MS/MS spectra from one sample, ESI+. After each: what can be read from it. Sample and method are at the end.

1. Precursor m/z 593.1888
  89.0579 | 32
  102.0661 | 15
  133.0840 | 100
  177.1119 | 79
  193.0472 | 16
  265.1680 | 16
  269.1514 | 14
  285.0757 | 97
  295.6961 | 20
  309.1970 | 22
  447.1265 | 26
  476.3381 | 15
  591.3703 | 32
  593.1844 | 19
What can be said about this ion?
Tentative composition C28H33O14+. A better scan would help confirm this. (p = 0.76). RT = 214 s.
Peak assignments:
- m/z 89.0579 C4H9O2+
- m/z 133.0840 C6H13O3+
- m/z 177.1119 C8H17O4+
- m/z 193.0472 C10H9O4+
- m/z 269.1514 C18H21O2+
- m/z 285.0757 C16H13O5+
- m/z 447.1265 C22H23O10+
- m/z 593.1844 C28H33O14+ precursor

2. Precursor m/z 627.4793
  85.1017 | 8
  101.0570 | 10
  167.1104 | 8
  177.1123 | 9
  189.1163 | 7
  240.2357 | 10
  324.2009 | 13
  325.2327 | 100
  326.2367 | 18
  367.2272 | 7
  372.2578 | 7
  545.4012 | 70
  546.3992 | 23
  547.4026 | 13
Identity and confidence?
Tentatively the lipid MG 14:0 (C17H34O4, [2M+Na]+). Another ion of the same compound would help confirm this. (p = 0.51). RT = 394 s.
Peak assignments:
- m/z 85.1017 C6H13+
- m/z 325.2327 C17H34NaO4+

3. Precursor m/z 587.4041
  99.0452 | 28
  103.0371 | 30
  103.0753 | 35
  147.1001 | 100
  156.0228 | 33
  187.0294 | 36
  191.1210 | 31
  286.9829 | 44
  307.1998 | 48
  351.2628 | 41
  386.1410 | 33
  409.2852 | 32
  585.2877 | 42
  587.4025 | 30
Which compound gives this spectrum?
Small ions: 103.0371 C4H7O3+. RT = 237 s

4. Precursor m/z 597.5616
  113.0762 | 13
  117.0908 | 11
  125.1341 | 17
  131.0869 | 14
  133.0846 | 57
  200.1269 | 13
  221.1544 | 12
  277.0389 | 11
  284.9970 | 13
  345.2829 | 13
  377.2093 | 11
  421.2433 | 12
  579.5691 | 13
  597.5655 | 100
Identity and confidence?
Small ions: 125.1341 C9H17+. RT = 493 s

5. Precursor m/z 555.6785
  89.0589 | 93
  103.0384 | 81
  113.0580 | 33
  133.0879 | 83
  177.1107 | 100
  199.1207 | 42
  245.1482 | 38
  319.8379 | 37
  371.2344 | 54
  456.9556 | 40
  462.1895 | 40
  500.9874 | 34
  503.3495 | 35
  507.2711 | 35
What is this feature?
Small ions: 103.0384 C4H7O3+, 89.0589 C4H9O2+. Commonly read as 89.0589 (polyethylene glycol unit), though other structures fit. RT = 232 s

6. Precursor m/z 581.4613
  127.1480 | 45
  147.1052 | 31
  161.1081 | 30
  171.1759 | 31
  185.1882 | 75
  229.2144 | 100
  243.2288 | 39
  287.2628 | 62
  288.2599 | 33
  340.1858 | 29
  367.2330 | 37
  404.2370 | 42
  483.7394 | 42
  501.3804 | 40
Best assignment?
Small ions: 171.1759 C11H23O+, 127.1480 C9H19+. RT = 428 s

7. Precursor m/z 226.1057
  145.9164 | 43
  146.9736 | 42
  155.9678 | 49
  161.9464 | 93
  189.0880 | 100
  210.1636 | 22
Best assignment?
Tentative composition C9H17NNaO4+. Another ion of the same compound would help confirm this. Much of the strong signal is not assigned to this ion. RT = 83 s

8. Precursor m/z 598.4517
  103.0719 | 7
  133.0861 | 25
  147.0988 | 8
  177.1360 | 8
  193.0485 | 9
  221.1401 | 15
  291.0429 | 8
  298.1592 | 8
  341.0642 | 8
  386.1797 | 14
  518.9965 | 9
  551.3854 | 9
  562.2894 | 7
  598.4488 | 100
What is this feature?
Unknown. RT = 297 s

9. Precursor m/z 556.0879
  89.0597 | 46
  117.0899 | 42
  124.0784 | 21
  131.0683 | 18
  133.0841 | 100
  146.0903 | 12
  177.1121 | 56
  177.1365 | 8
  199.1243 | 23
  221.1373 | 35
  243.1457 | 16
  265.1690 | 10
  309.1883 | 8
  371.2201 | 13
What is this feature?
Small ions: 146.0903 C5H12N3O2+, 89.0597 C4H9O2+. Commonly read as 89.0597 (polyethylene glycol unit), though other structures fit. RT = 245 s

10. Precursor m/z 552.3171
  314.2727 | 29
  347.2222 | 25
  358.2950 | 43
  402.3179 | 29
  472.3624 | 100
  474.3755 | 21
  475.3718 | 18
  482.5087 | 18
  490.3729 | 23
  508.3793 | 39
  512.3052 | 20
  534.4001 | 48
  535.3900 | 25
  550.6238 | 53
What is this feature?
Neutral losses: SO3 to 472.3624. RT = 321 s

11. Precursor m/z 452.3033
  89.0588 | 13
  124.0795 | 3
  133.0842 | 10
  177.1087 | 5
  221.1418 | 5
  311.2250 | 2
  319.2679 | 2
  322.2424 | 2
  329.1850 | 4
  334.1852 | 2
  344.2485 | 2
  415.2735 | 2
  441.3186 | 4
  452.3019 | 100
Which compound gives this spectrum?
Small ions: 89.0588 C4H9O2+. Commonly read as 89.0588 (polyethylene glycol unit), though other structures fit. RT = 468 s

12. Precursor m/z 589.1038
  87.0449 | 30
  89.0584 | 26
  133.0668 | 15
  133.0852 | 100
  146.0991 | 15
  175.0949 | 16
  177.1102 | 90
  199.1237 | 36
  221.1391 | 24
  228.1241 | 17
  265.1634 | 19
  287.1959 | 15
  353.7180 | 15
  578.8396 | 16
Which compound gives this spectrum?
Small ions: 89.0584 C4H9O2+, 87.0449 C4H7O2+. Commonly read as 89.0584 (polyethylene glycol unit), though other structures fit. RT = 248 s

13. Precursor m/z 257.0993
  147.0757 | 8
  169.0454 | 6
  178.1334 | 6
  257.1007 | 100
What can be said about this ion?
The ion is C10H18NaO6+. Another ion of the same compound would help confirm this. RT = 140 s

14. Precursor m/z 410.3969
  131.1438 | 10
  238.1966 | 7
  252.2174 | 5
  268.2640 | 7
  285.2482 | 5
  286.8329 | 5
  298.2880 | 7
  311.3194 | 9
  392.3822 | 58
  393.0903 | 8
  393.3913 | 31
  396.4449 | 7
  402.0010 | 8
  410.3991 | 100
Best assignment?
Tentative composition C26H52NO2+. A better scan would help confirm this. RT = 515 s

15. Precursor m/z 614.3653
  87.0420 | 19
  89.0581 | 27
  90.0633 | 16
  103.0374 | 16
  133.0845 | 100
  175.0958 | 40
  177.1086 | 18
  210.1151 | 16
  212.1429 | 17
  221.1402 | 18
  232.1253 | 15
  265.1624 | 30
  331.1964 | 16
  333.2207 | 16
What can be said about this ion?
Small ions: 103.0374 C4H7O3+, 89.0581 C4H9O2+. Commonly read as 89.0581 (polyethylene glycol unit), though other structures fit. RT = 236 s

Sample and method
Organism: Homo sapiens
Acquired on: maXis
Study design: Skin swab extracts from human subjects, including lesions, were analysed by LC-MS/MS for untargeted metabolomics. Swabs were arranged on two plates, with blanks, pooled QCs, saline and lotion controls.
Preparation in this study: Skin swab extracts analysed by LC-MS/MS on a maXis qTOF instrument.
Material: skin swab extract
Dataset: skin swabs
Accession: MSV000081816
